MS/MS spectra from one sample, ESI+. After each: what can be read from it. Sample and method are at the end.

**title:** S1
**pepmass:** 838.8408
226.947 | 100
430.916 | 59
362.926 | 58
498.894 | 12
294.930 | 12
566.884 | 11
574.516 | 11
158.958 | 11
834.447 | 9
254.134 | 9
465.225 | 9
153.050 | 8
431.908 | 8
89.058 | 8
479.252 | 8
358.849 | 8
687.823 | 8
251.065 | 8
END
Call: Probably not a sample metabolite as such: salt cluster ion, C12H8O20F6Na11+. This scan alone may not settle the call. Observed at 13.3 min.

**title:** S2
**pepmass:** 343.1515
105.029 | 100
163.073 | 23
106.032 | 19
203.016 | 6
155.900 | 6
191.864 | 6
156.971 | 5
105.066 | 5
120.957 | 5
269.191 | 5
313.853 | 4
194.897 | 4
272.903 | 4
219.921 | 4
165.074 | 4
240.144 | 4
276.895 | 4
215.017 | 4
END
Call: Composition C20H23O5+; not identified further. This scan alone may not settle the call. Much of the strong signal is not assigned to this ion. Observed at 13.4 min.

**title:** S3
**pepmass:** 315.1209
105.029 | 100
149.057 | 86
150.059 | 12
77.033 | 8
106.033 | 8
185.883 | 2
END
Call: Composition C18H19O5+; not identified further. This scan alone may not settle the call. Much of the strong signal is not assigned to this ion. Observed at 13.6 min.

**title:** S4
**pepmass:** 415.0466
149.058 | 100 "C4H10ClN4+"
238.998 | 26
215.019 | 22
105.028 | 20
212.984 | 20
265.010 | 19 "C7H8ClN3O6+•"
150.060 | 14
257.005 | 13
283.030 | 12 "C12H12ClN2O2S+ (C3H4N2O4 lost)"
382.828 | 12
197.008 | 11 "C8H5O6+"
294.864 | 10
230.993 | 9
194.941 | 9
266.796 | 8
152.984 | 8
286.842 | 8
320.839 | 8
END
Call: Best ion formula, uncertain: C15H16ClN4O6S+. Observed at 13.6 min.
Structure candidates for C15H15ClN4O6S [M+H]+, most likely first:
  CCOC(=O)c1ccccc1S(=O)(=O)NC(=O)Nc1nc(Cl)cc(OC)n1 0.46
  something else 0.54

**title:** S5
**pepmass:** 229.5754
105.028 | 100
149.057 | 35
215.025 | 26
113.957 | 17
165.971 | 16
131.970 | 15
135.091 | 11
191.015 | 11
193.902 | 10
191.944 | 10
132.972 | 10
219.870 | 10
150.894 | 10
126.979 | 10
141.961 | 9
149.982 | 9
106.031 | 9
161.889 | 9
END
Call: Likely inorganic or metal-containing ion. Observed at 13.8 min.

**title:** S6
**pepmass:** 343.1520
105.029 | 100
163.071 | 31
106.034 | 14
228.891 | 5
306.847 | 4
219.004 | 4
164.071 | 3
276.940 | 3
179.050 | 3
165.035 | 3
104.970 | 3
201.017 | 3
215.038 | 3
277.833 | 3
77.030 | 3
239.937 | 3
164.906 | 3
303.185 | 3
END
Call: Composition C20H23O5+; not identified further. Much of the strong signal is not assigned to this ion. Observed at 14.0 min.

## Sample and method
Organism: Homo sapiens
Acquired on: maXis
Study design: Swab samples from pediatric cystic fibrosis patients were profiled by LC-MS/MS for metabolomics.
Clinical group: pediatric cystic fibrosis
Method: maXis LC-MS/MS
Dataset: Pediatric CF samples
